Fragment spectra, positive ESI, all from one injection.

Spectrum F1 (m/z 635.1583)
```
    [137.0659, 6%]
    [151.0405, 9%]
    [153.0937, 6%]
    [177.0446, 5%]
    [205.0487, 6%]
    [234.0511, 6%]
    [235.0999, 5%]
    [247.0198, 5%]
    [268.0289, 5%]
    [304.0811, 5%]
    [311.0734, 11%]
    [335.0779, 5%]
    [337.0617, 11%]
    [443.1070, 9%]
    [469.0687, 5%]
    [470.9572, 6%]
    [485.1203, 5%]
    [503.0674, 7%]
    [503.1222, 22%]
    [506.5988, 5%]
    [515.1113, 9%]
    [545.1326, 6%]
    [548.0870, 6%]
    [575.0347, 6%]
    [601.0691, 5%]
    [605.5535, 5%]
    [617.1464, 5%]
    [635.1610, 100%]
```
Best ion formula, uncertain: C27H32NaO16+. A better scan would help confirm this. Observed at 121 s.

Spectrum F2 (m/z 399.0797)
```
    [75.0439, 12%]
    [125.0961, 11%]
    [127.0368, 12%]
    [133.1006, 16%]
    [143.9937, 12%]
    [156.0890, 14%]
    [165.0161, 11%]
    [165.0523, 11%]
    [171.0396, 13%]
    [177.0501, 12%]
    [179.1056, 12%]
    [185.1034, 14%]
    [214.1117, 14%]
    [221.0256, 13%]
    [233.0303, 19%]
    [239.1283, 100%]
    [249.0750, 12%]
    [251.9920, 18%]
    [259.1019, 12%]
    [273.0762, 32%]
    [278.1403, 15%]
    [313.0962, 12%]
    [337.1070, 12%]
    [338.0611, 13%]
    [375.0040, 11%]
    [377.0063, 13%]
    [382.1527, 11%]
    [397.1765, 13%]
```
By mass alone: 125.0961 C8H13O+, 75.0439 C3H7O2+. Observed at 130 s.

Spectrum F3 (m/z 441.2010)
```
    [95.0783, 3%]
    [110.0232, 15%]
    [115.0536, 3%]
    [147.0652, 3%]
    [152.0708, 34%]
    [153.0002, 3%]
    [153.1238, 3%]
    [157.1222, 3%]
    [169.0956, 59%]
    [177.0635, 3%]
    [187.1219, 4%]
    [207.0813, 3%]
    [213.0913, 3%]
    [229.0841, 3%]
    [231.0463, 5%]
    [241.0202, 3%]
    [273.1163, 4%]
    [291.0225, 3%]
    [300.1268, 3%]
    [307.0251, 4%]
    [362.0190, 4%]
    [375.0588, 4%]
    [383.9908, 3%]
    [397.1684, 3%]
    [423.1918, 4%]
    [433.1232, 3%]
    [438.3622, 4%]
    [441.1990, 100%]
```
By mass alone: 157.1222 C9H17O2+, 152.0708 C8H10NO2+, 147.0652 C6H11O4+, 110.0232 C5H4NO2+. Observed at 132 s.

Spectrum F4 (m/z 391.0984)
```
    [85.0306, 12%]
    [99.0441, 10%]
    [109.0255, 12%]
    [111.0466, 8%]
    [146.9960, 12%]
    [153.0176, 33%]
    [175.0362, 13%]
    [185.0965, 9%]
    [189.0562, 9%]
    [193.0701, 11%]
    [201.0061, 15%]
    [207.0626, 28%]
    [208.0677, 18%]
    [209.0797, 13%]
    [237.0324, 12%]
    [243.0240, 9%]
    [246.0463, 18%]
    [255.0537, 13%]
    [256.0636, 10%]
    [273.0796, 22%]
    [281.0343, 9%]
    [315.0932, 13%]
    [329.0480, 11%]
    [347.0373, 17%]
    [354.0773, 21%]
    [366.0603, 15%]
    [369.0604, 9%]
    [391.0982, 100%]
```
Best ion formula, uncertain: C17H20NaO9+. Another ion of the same compound would help confirm this. Observed at 123 s.

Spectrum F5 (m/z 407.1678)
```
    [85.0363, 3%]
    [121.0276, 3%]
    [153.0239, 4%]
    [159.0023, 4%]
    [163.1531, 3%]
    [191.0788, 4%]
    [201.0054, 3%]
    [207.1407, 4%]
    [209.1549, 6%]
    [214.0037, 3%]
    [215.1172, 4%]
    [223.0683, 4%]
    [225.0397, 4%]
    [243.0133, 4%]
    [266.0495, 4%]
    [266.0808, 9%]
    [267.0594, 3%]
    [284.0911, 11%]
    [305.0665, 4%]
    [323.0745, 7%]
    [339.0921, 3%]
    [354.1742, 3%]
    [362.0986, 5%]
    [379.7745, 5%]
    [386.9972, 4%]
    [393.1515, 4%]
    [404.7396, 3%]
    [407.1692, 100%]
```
Best ion formula, uncertain: C19H28NaO8+. Another ion of the same compound would help confirm this. Observed at 137 s.

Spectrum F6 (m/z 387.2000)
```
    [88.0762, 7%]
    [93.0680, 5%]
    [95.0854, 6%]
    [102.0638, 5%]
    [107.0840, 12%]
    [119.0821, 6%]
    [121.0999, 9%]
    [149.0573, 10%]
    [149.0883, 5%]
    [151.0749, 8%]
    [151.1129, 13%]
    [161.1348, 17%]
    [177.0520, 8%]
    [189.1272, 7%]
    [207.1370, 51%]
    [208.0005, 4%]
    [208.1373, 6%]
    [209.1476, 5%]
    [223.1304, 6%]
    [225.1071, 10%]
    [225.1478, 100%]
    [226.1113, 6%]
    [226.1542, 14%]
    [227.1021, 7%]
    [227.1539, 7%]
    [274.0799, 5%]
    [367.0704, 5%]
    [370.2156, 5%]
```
Best ion formula, uncertain: C19H31O8+. A better scan would help confirm this. Observed at 142 s.

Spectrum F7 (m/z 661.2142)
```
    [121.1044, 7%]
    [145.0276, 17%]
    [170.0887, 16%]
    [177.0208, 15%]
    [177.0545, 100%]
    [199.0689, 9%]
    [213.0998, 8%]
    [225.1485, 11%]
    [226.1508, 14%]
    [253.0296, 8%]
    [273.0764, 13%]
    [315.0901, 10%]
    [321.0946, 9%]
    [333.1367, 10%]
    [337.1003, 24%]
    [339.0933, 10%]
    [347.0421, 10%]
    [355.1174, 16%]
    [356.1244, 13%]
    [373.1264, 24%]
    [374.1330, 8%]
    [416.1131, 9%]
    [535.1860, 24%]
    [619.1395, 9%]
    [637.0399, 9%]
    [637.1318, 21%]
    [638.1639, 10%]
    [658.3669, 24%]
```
Composition C32H37O15+; not identified further. A better scan would help confirm this. Observed at 163 s.

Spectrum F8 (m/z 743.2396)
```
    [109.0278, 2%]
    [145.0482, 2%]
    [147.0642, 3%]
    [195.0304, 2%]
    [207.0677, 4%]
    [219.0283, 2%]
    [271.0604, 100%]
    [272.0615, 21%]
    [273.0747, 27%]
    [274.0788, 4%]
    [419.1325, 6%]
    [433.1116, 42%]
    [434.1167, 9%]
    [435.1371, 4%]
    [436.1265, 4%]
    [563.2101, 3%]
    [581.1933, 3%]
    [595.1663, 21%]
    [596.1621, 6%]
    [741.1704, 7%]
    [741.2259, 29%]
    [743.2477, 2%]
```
C33H43O19+; most likely C33H42O19 as [M+H]+. No structure assigned. A better scan would help confirm this. Observed at 126 s.
Annotated peaks: m/z 743.2477 C33H43O19+ precursor; m/z 595.1663 C27H31O15+; m/z 271.0604 C15H11O5+

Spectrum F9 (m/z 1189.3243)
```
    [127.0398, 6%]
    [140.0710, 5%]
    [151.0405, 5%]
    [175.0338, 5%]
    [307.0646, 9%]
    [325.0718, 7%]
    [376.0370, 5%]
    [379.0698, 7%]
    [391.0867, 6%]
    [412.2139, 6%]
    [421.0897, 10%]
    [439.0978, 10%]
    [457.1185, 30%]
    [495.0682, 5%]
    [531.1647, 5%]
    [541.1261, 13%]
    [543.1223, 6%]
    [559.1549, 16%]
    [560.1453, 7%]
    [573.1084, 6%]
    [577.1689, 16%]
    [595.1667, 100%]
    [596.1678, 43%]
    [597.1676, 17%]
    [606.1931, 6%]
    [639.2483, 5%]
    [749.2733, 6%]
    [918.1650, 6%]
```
Best ion formula, uncertain: C54H61O30+. Some main peaks are unassigned, so the spectrum may be mixed. Observed at 118 s.

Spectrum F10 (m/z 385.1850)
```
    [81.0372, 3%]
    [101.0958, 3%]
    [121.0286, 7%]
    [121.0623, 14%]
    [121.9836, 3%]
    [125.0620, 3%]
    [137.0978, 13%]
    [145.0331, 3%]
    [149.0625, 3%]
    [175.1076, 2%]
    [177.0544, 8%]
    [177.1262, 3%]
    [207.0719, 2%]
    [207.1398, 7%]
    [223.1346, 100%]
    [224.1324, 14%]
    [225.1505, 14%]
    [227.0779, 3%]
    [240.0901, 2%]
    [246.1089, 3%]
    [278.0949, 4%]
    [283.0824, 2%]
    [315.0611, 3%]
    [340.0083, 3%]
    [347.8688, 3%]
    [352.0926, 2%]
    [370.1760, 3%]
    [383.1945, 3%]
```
Best ion formula, uncertain: C19H29O8+. A better scan would help confirm this. Observed at 137 s.

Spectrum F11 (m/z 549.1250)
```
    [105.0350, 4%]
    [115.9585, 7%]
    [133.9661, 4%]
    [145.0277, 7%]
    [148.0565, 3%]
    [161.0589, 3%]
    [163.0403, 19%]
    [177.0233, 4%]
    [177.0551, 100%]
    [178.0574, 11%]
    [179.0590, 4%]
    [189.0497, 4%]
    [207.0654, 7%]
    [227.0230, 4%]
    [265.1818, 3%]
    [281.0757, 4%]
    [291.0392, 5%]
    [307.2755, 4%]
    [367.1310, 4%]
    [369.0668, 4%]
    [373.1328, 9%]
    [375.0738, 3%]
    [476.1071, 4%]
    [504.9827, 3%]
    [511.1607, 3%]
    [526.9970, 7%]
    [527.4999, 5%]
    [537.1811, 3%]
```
C25H25O14+; most likely C25H24O14 as [M+H]+. No structure assigned. A better scan would help confirm this. Observed at 132 s.
Annotated peaks: m/z 369.0668 C12H17O13+; m/z 207.0654 C11H11O4+; m/z 177.0551 C10H9O3+; m/z 145.0277 C9H5O2+

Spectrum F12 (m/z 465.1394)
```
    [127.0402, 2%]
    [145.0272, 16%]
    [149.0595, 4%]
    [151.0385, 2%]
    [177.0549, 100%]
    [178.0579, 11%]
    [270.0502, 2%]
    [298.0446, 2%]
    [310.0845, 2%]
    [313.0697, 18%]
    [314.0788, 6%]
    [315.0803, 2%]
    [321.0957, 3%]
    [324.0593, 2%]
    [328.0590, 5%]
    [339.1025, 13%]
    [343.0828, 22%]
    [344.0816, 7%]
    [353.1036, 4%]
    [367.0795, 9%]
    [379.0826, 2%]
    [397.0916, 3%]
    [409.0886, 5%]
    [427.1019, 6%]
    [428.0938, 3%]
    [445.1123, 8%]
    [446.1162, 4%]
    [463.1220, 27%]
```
C22H25O11+; most likely C22H24O11 as [M+H]+. No structure assigned. Observed at 157 s.

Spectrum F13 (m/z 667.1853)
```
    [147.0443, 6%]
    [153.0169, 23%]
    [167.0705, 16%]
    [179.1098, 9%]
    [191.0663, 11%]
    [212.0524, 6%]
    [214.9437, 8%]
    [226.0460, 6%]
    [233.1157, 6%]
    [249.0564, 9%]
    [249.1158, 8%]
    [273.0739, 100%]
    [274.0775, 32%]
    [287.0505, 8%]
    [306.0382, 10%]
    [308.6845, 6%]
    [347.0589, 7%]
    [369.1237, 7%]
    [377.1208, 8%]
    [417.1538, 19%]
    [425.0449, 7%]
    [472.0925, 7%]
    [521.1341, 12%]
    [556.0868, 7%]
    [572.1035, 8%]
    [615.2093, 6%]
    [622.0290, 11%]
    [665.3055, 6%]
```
Composition C30H35O17+; not identified further. A better scan would help confirm this. Observed at 155 s.

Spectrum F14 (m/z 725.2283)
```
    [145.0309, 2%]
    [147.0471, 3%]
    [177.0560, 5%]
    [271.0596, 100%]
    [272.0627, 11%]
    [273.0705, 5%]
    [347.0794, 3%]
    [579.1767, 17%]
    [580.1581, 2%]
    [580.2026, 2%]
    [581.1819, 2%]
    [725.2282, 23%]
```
[M+H]+ of C33H40O18; probably Ligustroflavone, CC1OC(OCC2OC(Oc3cc(O)c4c(=O)cc(-c5ccc(O)cc5)oc4c3)C(OC3OC(C)C(O)C(O)C3O)C(O)C2O)C(O)C(O)C1O or a near isomer. Observed at 162 s.
Ranked candidates for C33H40O18 [M+H]+: Ligustroflavone, CC1OC(OCC2OC(Oc3cc(O)c4c(=O)cc(-c5ccc(O)cc5)oc4c3)C(OC3OC(C)C(O)C(O)C3O)C(O)C2O)C(O)C(O)C1O 0.18; none of these 0.82
Annotated peaks: m/z 725.2282 C33H41O18+ precursor; m/z 271.0596 C15H11O5+

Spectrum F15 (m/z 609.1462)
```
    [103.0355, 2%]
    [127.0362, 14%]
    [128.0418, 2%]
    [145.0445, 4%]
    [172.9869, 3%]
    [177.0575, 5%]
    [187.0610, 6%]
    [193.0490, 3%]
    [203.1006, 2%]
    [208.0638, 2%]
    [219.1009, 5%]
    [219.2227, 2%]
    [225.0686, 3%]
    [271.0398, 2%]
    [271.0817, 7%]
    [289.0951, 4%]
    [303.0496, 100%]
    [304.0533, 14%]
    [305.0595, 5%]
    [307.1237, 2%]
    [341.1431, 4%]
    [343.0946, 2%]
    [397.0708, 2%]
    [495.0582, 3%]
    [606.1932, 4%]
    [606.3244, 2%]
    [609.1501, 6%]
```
[M+H]+ of C27H28O16; a weak lead is CC(O)(CC(=O)O)CC(=O)OCC1OC(Oc2c(-c3ccc(O)c(O)c3)oc3cc(O)cc(O)c3c2=O)C(O)C(O)C1O or something close to it. Observed at 162 s.
Ranked candidates for C27H28O16 [M+H]+: CC(O)(CC(=O)O)CC(=O)OCC1OC(Oc2c(-c3ccc(O)c(O)c3)oc3cc(O)cc(O)c3c2=O)C(O)C(O)C1O 0.35; none of these 0.65
Annotated peaks: m/z 609.1501 C27H29O16+ precursor; m/z 303.0496 C15H11O7+; m/z 271.0817 C12H15O7+; m/z 219.1009 C13H15O3+; m/z 187.0610 C8H11O5+

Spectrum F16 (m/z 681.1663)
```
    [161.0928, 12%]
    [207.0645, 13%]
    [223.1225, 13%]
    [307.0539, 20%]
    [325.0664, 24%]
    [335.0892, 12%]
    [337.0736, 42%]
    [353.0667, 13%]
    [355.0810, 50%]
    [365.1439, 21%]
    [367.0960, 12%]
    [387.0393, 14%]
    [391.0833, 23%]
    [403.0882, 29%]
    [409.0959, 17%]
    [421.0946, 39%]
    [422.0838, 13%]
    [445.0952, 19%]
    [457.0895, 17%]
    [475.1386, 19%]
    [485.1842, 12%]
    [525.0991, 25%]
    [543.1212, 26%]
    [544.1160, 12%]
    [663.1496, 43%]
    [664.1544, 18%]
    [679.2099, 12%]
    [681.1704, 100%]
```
Composition C30H33O18+; not identified further. Observed at 139 s.

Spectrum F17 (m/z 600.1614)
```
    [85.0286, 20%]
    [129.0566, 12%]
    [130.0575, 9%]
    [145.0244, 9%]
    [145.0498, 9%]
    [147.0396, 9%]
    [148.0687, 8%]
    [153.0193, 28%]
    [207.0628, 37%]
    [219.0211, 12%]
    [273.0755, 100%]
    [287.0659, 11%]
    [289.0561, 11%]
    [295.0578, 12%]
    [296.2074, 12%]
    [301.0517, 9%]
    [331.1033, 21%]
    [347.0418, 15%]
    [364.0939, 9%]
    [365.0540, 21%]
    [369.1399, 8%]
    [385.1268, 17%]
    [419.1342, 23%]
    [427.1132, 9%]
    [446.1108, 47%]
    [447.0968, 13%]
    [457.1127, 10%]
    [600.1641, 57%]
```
By mass alone: 145.0498 C6H9O4+, 85.0286 C4H5O2+. Observed at 160 s.

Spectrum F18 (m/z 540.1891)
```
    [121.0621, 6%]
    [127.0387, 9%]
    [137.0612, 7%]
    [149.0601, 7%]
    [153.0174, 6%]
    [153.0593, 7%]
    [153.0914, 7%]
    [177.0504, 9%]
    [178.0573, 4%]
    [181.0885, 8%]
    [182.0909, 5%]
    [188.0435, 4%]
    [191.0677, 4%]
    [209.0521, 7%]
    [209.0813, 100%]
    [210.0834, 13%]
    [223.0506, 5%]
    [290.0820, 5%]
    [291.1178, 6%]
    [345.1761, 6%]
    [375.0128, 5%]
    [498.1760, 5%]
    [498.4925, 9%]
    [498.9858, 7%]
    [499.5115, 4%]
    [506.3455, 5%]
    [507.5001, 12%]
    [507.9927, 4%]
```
By mass alone: 153.0914 C9H13O2+, 127.0387 C6H7O3+. Observed at 139 s.

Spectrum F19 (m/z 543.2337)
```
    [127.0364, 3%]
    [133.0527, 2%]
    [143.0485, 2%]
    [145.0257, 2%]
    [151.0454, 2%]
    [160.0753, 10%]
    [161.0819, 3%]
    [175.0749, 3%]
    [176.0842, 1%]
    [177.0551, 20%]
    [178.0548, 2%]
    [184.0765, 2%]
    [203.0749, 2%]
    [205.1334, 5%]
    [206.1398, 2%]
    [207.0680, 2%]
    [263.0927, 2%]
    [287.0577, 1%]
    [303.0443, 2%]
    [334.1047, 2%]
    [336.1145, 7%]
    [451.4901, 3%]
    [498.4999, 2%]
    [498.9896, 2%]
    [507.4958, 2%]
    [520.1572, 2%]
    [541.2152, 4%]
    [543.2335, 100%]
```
Best ion formula, uncertain: C28H35N2O9+. Observed at 149 s.
Annotated peaks: m/z 543.2335 C28H35N2O9+ precursor; m/z 205.1334 C12H17N2O+; m/z 184.0765 C12H10NO+; m/z 177.0551 C10H9O3+; m/z 175.0749 C11H11O2+; m/z 161.0819 C7H13O4+; m/z 160.0753 C10H10NO+; m/z 143.0485 C10H7O+

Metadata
Organism: Citrus sinensis
MS platform: maXis 4G
Preparation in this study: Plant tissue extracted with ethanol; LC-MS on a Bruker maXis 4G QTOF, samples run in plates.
Material: Leaf
Genotype: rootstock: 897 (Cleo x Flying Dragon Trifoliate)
Hlb disease rating: 4
Strain: Ruby Red
Health: Sick
Project: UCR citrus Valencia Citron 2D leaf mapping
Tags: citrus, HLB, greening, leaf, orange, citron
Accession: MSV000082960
